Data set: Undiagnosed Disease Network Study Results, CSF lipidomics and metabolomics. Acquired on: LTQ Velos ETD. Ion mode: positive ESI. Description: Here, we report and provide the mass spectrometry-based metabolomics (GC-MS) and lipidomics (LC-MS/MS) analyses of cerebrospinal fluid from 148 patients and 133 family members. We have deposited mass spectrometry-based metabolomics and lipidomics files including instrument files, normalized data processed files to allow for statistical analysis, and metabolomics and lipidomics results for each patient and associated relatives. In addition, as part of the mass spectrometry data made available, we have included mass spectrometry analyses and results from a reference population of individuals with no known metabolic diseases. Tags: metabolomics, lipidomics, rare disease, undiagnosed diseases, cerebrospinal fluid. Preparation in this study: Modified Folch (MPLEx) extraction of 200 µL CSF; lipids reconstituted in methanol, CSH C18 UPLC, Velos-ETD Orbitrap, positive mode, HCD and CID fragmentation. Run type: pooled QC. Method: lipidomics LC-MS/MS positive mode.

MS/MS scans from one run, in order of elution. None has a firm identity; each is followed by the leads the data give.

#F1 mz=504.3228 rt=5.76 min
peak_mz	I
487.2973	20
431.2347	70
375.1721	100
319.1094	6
Tentative composition C29H47NO4P+. (p = 0.59).
Fragment ions: 487.2973: C29H44O4P+ loss of NH3; 431.2347: C25H36O4P+ loss of C4H11N; 375.1721: C21H28O4P+ loss of C8H19N; 319.1094: C17H20O4P+ loss of C12H27N
Structure candidates for C29H43O4P [M+NH4]+, most likely first: CC(C)(C)c1cc2c(c(C(C)(C)C)c1)OP(=O)(O)Oc1c(cc(C(C)(C)C)cc1C(C)(C)C)C2, p=0.47; none of these, p=0.53

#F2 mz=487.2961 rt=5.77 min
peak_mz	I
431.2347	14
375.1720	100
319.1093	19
[M+H]+ of C29H43O4P; best candidate, uncertain: CC(C)(C)c1cc2c(c(C(C)(C)C)c1)OP(=O)(O)Oc1c(cc(C(C)(C)C)cc1C(C)(C)C)C2. Likely class: Organic phosphoric acids and derivatives. (p = 0.54).
Fragment ions: 431.2347: C25H36O4P+ loss of C4H8; 375.1720: C21H28O4P+ loss of C8H16; 319.1093: C17H20O4P+ loss of C12H24
Structure candidates for C29H43O4P [M+H]+, most likely first: CC(C)(C)c1cc2c(c(C(C)(C)C)c1)OP(=O)(O)Oc1c(cc(C(C)(C)C)cc1C(C)(C)C)C2, p=0.54; CC(C)(C)c1ccc2c(C(C)(C)C)c1Cc1c(C(C)(C)C)ccc(c1C(C)(C)C)OP(=O)(O)O2, p=0.04; COP1(=O)Oc2c(cc(C(C)(C)C)cc2C(C)(C)C)-c2cc(C(C)(C)C)cc(C(C)(C)C)c2O1, p=0.04; CC(C)(C)c1cc2c(c(C(C)(C)C)c1)Cc1c(cc(C(C)(C)C)cc1C(C)(C)C)OP(=O)(O)O2, p=0.04; none of these, p=0.34

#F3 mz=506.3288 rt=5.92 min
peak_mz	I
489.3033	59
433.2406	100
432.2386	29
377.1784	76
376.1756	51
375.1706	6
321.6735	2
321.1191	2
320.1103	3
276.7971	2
Tentative composition C29H47NO4P+. The selected precursor is its M+2 isotope peak.

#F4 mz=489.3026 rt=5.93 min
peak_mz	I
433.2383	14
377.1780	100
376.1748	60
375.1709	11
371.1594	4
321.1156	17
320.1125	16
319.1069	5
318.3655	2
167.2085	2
Tentative composition C29H44O4P+. The selected precursor is its M+2 isotope peak.

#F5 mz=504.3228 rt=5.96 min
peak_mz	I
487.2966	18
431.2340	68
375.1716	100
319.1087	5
Tentative composition C29H47NO4P+. (p = 0.59).
Fragment ions: 487.2966: C29H44O4P+ loss of NH3; 431.2340: C25H36O4P+ loss of C4H11N; 375.1716: C21H28O4P+ loss of C8H19N; 319.1087: C17H20O4P+ loss of C12H27N
Structure candidates for C29H43O4P [M+NH4]+, most likely first: CC(C)(C)c1cc2c(c(C(C)(C)C)c1)OP(=O)(O)Oc1c(cc(C(C)(C)C)cc1C(C)(C)C)C2, p=0.47; none of these, p=0.53

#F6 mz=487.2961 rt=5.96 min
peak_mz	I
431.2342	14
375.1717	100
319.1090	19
[M+H]+ of C29H43O4P; best candidate, uncertain: CC(C)(C)c1cc2c(c(C(C)(C)C)c1)OP(=O)(O)Oc1c(cc(C(C)(C)C)cc1C(C)(C)C)C2. (p = 0.54).
Fragment ions: 431.2342: C25H36O4P+ loss of C4H8; 375.1717: C21H28O4P+ loss of C8H16; 319.1090: C17H20O4P+ loss of C12H24
Structure candidates for C29H43O4P [M+H]+, most likely first: CC(C)(C)c1cc2c(c(C(C)(C)C)c1)OP(=O)(O)Oc1c(cc(C(C)(C)C)cc1C(C)(C)C)C2, p=0.54; CC(C)(C)c1ccc2c(C(C)(C)C)c1Cc1c(C(C)(C)C)ccc(c1C(C)(C)C)OP(=O)(O)O2, p=0.04; COP1(=O)Oc2c(cc(C(C)(C)C)cc2C(C)(C)C)-c2cc(C(C)(C)C)cc(C(C)(C)C)c2O1, p=0.04; CC(C)(C)c1cc2c(c(C(C)(C)C)c1)Cc1c(cc(C(C)(C)C)cc1C(C)(C)C)OP(=O)(O)O2, p=0.04; none of these, p=0.34

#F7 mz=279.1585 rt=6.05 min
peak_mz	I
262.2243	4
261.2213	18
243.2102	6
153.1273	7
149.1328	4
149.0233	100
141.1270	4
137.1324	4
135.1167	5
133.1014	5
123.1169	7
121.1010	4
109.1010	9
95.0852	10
Likely formula C16H22O4 ([M+H]+, ion C16H23O4+). (p = 0.90).
Fragment ions: 153.1273: C10H17O+ loss of C6H6O3; 149.1328: C11H17+ loss of C5H6O4; 149.0233: C8H5O3+ loss of C8H18O; 141.1270: C9H17O+ loss of C7H6O3; 137.1324: C10H17+ loss of C6H6O4; 135.1167: C10H15+ loss of C6H8O4; 133.1014: C10H13+ loss of C6H10O4; 123.1169: C9H15+ loss of C7H8O4; 121.1010: C9H13+ loss of C7H10O4; 109.1010: C8H13+ loss of C8H10O4; 95.0852: C7H11+ loss of C9H12O4
Structure candidates for C16H22O4 [M+H]+, most likely first: Dibutyl phthalate, CCCCOC(=O)c1ccccc1C(=O)OCCCC, p=0.30; Diisobutyl phthalate, CC(C)COC(=O)c1ccccc1C(=O)OCC(C)C, p=0.07; MEHP, CCCCC(CC)COC(=O)c1ccccc1C(=O)O, p=0.05; none of these, p=0.58

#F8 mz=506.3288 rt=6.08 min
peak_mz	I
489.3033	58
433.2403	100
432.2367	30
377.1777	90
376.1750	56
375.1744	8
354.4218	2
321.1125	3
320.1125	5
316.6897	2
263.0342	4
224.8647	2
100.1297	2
Tentative composition C29H47NO4P+. The selected precursor is its M+2 isotope peak.

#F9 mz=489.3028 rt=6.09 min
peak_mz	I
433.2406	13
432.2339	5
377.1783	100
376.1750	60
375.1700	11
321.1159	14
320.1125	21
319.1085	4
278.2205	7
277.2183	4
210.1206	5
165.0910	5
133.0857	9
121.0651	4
Tentative composition C29H44O4P+. The selected precursor is its M+2 isotope peak.

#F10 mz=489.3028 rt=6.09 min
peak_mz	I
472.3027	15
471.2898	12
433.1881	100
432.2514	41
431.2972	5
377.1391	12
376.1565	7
Tentative composition C29H44O4P+. The selected precursor is its M+2 isotope peak.

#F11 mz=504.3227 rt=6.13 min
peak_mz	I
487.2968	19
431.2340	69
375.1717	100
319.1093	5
Tentative composition C29H47NO4P+. (p = 0.59).
Fragment ions: 487.2968: C29H44O4P+ loss of NH3; 431.2340: C25H36O4P+ loss of C4H11N; 375.1717: C21H28O4P+ loss of C8H19N; 319.1093: C17H20O4P+ loss of C12H27N
Structure candidates for C29H43O4P [M+NH4]+, most likely first: CC(C)(C)c1cc2c(c(C(C)(C)C)c1)OP(=O)(O)Oc1c(cc(C(C)(C)C)cc1C(C)(C)C)C2, p=0.47; none of these, p=0.53

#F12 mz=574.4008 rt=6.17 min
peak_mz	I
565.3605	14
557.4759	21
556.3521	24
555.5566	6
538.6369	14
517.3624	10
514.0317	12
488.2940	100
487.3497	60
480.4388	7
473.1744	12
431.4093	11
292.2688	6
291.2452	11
Formula candidates: C34H57NO4P+ (score 0.10, explains 36%); C29H62NNaO4PS+ (score 0.10, explains 40%).

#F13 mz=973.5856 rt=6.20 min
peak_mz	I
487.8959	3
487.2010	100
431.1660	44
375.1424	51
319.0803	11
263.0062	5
Tentative composition C58H87O8P2+. A better scan would help confirm this. (p = 0.82).
Fragment ions: 487.2010: C23H37O7P2+
Structure candidates for C29H43O4P [2M+H]+, most likely first: CC(C)(C)c1cc2c(c(C(C)(C)C)c1)OP(=O)(O)Oc1c(cc(C(C)(C)C)cc1C(C)(C)C)C2, p=0.30; none of these, p=0.70

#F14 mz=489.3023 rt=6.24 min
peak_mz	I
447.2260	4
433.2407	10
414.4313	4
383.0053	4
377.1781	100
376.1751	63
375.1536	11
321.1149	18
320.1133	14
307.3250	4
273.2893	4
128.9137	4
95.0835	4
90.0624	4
Tentative composition C29H44O4P+. The selected precursor is its M+2 isotope peak.

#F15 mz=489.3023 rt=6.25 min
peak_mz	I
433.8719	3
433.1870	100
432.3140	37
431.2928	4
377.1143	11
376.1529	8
Tentative composition C29H44O4P+. The selected precursor is its M+2 isotope peak.

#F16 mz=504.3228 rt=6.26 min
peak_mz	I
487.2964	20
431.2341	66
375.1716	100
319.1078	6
Tentative composition C29H47NO4P+. (p = 0.59).
Fragment ions: 487.2964: C29H44O4P+ loss of NH3; 431.2341: C25H36O4P+ loss of C4H11N; 375.1716: C21H28O4P+ loss of C8H19N
Structure candidates for C29H43O4P [M+NH4]+, most likely first: CC(C)(C)c1cc2c(c(C(C)(C)C)c1)OP(=O)(O)Oc1c(cc(C(C)(C)C)cc1C(C)(C)C)C2, p=0.47; none of these, p=0.53

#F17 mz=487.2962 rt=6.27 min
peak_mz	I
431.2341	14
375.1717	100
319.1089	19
[M+H]+ of C29H43O4P; best candidate, uncertain: CC(C)(C)c1cc2c(c(C(C)(C)C)c1)OP(=O)(O)Oc1c(cc(C(C)(C)C)cc1C(C)(C)C)C2. Likely class: Organic phosphoric acids and derivatives. (p = 0.53).
Fragment ions: 431.2341: C25H36O4P+ loss of C4H8; 375.1717: C21H28O4P+ loss of C8H16; 319.1089: C17H20O4P+ loss of C12H24
Structure candidates for C29H43O4P [M+H]+, most likely first: CC(C)(C)c1cc2c(c(C(C)(C)C)c1)OP(=O)(O)Oc1c(cc(C(C)(C)C)cc1C(C)(C)C)C2, p=0.53; CC(C)(C)c1ccc2c(C(C)(C)C)c1Cc1c(C(C)(C)C)ccc(c1C(C)(C)C)OP(=O)(O)O2, p=0.04; COP1(=O)Oc2c(cc(C(C)(C)C)cc2C(C)(C)C)-c2cc(C(C)(C)C)cc(C(C)(C)C)c2O1, p=0.04; CC(C)(C)c1cc2c(c(C(C)(C)C)c1)Cc1c(cc(C(C)(C)C)cc1C(C)(C)C)OP(=O)(O)O2, p=0.04; none of these, p=0.35

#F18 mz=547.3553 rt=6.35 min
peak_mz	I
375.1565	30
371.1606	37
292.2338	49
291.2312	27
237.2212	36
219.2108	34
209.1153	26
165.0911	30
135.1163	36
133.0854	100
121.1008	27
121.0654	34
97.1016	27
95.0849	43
Low-mass fragments fit 165.0911 C10H13O2+, 135.1163 C10H15+, 121.1008 C9H13+, 97.1016 C7H13+.

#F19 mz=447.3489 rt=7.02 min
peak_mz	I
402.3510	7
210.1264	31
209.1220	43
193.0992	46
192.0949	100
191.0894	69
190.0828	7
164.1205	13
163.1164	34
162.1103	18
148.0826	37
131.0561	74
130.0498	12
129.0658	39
Low-mass fragments fit 130.0498 C5H8NO3+, 129.0658 C5H9N2O2+.

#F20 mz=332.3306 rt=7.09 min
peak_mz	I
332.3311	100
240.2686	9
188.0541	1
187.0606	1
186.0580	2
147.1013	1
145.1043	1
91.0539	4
Tentatively Benzyl-dimethyl-tetradecylammonium, CCCCCCCCCCCCCC[N+](C)(C)Cc1ccccc1 or a related isomer (C23H42N, [M]+). (p = 0.61).
Fragment ions: 332.3311: C23H42N+ (precursor); 240.2686: C16H34N+ loss of C7H8; 91.0539: C7H7+
Structure candidates, most likely first: Benzyl-dimethyl-tetradecylammonium, CCCCCCCCCCCCCC[N+](C)(C)Cc1ccccc1 as [M]+, p=0.61; N-benzyl-14-methylpentadecan-1-amine, CC(C)CCCCCCCCCCCCCNCc1ccccc1 as [M+H]+, p=0.07; N-benzylhexadecan-1-amine, CCCCCCCCCCCCCCCCNCc1ccccc1 as [M+H]+, p=0.04; none of these, p=0.28

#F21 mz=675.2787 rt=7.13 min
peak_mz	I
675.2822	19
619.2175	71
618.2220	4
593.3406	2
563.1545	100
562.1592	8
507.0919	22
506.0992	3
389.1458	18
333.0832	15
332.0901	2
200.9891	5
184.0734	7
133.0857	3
Losses from the precursor: C4H8 to 619.2175.

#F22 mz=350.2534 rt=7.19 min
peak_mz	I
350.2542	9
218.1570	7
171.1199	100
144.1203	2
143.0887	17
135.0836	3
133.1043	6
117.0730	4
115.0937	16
Formula candidates: C18H40NOS2+ (score 0.13, explains 79%).

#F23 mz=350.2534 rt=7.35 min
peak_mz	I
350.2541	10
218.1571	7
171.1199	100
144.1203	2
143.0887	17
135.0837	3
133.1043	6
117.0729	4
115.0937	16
Formula candidates: C18H40NOS2+ (score 0.16, explains 81%).

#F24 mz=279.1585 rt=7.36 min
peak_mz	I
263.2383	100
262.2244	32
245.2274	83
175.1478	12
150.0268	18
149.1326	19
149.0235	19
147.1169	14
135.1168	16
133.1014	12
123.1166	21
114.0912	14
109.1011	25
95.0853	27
Likely formula C16H22O4 ([M+H]+, ion C16H23O4+).

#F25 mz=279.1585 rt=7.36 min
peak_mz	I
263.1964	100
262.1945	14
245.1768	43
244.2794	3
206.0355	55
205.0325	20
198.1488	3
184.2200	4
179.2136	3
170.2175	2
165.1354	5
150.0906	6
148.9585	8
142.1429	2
The ion is C16H23O4+. A better scan would help confirm this. Some main peaks are unassigned, so the spectrum may be mixed.

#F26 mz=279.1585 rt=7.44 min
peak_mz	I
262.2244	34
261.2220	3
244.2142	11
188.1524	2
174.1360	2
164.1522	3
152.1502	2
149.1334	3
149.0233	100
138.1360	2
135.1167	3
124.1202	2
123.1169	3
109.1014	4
Likely formula C16H22O4 ([M+H]+, ion C16H23O4+). Likely class: Benzene and substituted derivatives. A better scan would help confirm this. (p = 0.89).
Fragment ions: 149.0233: C8H5O3+ loss of C8H18O
Structure candidates for C16H22O4 [M+H]+, most likely first: Dibutyl phthalate, CCCCOC(=O)c1ccccc1C(=O)OCCCC, p=0.30; Diisobutyl phthalate, CC(C)COC(=O)c1ccccc1C(=O)OCC(C)C, p=0.06; Octyl hydrogen phthalate, CCCCCCCCOC(=O)c1ccccc1C(=O)O, p=0.05; none of these, p=0.59

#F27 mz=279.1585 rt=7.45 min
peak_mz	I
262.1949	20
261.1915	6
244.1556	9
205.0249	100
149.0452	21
The ion is C16H23O4+. A better scan would help confirm this. Some main peaks are unassigned, so the spectrum may be mixed.

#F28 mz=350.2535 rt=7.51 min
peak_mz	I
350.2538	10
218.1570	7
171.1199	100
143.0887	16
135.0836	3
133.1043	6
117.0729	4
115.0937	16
Formula candidates: C18H40NOS2+ (score 0.20, explains 82%).

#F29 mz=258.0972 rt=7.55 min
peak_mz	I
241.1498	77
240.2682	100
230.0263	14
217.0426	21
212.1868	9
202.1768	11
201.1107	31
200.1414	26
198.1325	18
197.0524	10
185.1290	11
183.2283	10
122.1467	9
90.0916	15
Low-mass fragments fit 90.0916 C4H12NO+.
